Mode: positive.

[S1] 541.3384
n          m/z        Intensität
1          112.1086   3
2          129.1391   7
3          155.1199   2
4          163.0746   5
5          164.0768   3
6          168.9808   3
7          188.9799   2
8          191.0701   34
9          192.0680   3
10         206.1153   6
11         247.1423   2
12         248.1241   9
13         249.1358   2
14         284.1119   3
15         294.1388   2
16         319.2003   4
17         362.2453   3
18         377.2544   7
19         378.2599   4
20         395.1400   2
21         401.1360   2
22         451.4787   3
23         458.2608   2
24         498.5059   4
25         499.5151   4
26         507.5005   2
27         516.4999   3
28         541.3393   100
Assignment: Ion formula probably C30H45N4O5+. A better scan would help confirm this. RT = 2.4 min.
Assigned peaks: 129.1391 C7H17N2+; 163.0746 C10H11O2+; 191.0701 C11H11O3+; 248.1241 C9H18N3O5+; 319.2003 C18H27N2O3+; 377.2544 C20H33N4O3+; 541.3393 precursor

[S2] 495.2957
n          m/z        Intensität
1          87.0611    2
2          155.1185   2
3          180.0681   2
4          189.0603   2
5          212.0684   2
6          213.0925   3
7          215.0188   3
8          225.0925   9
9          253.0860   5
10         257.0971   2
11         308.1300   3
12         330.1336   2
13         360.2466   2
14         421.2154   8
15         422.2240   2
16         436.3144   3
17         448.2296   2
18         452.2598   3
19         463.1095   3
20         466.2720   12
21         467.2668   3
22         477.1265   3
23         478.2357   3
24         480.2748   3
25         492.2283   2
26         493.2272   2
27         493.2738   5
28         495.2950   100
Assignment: Composition C28H39N4O4+; not identified further. A better scan would help confirm this. RT = 2.4 min

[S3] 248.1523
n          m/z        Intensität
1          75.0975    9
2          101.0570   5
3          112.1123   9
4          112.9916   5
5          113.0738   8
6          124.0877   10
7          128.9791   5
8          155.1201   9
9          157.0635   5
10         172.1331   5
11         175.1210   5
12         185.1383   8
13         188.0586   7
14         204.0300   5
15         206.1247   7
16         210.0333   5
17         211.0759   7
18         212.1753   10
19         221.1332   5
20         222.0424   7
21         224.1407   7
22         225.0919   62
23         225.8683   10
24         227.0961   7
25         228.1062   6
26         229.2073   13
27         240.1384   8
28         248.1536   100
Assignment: Neutral losses: HCl to 212.1753. Small ions: 112.1123 C7H14N+. RT = 2.4 min

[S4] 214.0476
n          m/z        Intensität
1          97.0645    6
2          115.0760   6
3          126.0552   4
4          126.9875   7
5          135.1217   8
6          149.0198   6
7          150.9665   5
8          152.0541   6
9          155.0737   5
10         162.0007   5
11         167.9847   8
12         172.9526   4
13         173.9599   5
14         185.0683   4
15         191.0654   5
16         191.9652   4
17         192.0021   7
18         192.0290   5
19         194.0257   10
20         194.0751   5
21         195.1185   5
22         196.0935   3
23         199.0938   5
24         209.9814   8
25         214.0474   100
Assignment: Ion formula probably C10H9NNaO3+. Another ion of the same compound would help confirm this. RT = 2.4 min

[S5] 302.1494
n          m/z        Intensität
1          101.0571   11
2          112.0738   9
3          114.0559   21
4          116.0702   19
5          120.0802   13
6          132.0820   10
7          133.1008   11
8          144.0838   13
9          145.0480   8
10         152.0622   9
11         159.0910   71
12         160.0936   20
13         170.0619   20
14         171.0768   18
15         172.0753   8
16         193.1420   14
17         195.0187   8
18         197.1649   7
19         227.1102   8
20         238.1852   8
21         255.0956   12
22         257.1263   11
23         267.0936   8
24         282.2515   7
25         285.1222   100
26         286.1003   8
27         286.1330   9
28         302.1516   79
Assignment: Neutral losses: NH3 to 285.1222. Tentative formulas, best first: C16H20N3O3+, score 0.98. The first would be C16H19N3O3 as [M+H]+. Assuming C16H20N3O3+: peaks explained: 285.1222 C16H17N2O3+, 172.0753 C11H10NO+, 171.0768 C7H11N2O3+, 159.0910 C10H11N2+, 133.1008 C10H13+, 120.0802 C8H10N+, 116.0702 C5H10NO2+. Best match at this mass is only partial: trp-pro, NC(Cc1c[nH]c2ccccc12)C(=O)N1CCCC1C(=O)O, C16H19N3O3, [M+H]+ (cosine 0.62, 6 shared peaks). RT = 2.4 min

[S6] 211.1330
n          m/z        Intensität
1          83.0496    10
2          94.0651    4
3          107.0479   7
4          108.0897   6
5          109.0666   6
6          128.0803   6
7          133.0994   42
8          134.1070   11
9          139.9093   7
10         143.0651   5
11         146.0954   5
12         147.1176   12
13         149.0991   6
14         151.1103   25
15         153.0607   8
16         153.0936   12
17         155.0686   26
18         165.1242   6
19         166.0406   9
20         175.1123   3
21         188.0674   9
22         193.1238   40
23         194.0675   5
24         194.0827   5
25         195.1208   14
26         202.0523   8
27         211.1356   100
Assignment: Neutral losses: CH2O2 + H2O to 147.1176. Small ions: 83.0496 C5H7O+. RT = 2.5 min

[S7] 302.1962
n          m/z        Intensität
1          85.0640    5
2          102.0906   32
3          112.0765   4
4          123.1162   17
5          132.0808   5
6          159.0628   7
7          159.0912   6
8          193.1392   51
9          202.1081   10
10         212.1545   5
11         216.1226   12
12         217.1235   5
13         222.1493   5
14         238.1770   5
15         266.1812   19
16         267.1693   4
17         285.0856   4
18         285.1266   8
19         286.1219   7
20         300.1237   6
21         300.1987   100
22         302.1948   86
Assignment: Small ions: 159.0912 C10H11N2+, 123.1162 C9H15+. RT = 2.5 min

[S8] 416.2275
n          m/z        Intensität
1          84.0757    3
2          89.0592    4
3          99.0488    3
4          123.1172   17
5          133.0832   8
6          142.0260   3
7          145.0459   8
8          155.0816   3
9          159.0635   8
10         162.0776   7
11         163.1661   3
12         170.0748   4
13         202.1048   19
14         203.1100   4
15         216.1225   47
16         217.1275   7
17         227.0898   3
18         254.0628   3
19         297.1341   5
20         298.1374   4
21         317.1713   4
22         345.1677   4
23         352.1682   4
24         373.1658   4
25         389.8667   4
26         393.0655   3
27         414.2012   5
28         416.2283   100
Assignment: Small ions: 162.0776 C7H8N5+, 155.0816 C7H11N2O2+, 123.1172 C9H15+, 89.0592 C4H9O2+. RT = 2.5 min

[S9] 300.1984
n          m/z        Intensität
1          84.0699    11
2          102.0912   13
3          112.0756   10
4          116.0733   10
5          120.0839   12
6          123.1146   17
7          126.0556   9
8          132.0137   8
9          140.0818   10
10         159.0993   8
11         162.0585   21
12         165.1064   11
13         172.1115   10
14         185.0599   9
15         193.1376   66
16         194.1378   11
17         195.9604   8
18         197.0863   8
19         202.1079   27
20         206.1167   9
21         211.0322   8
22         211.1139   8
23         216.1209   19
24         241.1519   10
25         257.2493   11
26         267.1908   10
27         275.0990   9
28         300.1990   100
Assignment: Small ions: 112.0756 C6H10NO+, 102.0912 C5H12NO+. RT = 2.5 min

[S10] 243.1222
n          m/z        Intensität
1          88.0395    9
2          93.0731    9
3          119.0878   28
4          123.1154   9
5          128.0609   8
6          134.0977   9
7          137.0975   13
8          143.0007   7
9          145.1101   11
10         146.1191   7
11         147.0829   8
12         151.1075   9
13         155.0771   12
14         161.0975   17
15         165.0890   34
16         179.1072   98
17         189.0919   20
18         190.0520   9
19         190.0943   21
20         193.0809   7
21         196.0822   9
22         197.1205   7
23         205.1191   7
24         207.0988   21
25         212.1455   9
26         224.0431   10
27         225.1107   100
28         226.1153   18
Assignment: Composition C12H19O5+; not identified further. Another ion of the same compound would help confirm this. RT = 2.6 min

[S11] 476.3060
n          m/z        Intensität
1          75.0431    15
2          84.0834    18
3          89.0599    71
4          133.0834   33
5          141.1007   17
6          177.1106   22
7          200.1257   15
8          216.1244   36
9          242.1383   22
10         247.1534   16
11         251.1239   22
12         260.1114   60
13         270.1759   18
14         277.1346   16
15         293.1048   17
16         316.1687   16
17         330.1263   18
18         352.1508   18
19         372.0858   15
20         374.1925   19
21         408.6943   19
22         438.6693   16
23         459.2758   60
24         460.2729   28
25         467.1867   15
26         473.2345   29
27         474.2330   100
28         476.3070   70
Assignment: Ion formula probably C20H46NO11+. RT = 2.7 min

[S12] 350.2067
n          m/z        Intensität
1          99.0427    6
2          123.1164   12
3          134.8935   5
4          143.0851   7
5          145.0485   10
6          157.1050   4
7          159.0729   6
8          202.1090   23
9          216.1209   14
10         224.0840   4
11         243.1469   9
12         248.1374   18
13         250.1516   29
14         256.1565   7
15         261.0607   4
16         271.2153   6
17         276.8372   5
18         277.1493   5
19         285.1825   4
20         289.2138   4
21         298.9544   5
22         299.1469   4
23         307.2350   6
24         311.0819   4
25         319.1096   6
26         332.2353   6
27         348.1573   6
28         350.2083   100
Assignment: Composition C18H28N3O4+; not identified further. A better scan would help confirm this. RT = 2.7 min

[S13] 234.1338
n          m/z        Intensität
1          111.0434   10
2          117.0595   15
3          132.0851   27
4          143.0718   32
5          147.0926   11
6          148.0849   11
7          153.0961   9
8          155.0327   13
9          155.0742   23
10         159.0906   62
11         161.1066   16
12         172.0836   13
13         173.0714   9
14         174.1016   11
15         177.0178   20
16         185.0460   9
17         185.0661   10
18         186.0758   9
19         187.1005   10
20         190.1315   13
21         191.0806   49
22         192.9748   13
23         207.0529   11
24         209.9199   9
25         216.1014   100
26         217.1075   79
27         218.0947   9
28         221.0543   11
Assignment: Composition C10H20NO5+; not identified further. A better scan would help confirm this. RT = 2.8 min

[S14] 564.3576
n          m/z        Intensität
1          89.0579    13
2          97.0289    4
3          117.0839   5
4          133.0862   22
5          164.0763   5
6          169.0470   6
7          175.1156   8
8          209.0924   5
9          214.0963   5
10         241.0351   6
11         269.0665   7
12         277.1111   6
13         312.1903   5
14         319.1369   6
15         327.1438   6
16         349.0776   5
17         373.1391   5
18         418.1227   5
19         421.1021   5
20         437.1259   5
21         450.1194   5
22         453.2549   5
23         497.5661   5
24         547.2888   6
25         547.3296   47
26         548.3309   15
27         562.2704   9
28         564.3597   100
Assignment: Composition C24H54NO13+; not identified further. A better scan would help confirm this. RT = 2.9 min

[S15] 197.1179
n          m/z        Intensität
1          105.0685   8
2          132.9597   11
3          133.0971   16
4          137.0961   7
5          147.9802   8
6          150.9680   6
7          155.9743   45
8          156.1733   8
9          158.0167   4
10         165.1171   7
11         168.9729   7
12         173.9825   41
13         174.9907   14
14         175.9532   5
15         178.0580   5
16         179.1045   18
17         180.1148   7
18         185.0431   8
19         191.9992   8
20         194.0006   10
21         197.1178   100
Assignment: Ion formula probably C11H17O3+. The call may need more than this one scan. Much of the strong signal is not assigned to this ion. RT = 2.9 min

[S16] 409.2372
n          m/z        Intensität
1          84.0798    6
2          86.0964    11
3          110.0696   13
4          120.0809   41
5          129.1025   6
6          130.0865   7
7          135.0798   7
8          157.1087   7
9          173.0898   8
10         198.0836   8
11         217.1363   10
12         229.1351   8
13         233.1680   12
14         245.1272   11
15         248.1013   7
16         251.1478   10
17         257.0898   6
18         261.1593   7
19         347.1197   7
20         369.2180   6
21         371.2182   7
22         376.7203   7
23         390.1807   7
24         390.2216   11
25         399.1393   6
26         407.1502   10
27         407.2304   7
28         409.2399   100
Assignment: Small ions: 130.0865 C6H12NO2+, 129.1025 C6H13N2O+, 120.0809 C8H10N+, 86.0964 C5H12N+. RT = 3.0 min

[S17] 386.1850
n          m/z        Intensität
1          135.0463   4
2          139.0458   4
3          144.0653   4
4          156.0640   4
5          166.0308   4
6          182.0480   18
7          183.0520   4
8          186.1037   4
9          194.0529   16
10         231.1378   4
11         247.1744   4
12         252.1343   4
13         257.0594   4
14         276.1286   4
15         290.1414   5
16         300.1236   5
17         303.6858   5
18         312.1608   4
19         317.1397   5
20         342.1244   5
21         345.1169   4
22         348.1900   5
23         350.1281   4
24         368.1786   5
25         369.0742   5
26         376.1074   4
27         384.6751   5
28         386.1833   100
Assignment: Small ions: 144.0653 C6H10NO3+. RT = 3.0 min

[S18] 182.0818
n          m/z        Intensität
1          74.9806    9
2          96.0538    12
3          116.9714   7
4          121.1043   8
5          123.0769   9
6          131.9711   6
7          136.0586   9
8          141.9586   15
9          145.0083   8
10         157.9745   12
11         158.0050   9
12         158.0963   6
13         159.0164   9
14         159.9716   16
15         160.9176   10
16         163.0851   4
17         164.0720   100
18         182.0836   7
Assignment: Ion formula probably C9H12NO3+. A better scan would help confirm this. RT = 3.1 min

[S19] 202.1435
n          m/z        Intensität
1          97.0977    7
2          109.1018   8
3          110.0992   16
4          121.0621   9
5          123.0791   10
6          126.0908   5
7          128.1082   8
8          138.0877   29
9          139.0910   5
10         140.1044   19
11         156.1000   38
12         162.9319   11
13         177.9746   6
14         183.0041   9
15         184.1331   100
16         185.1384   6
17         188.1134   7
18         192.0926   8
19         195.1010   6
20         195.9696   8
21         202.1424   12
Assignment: Ion formula probably C10H20NO3+. The call may need more than this one scan. Much of the strong signal is not assigned to this ion. RT = 3.1 min

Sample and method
Species: Mus musculus
MS platform: Bruker impact HD (Q-TOF)
Preparation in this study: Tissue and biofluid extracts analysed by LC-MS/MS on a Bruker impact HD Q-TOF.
Time: embryonic day 17.5
Study: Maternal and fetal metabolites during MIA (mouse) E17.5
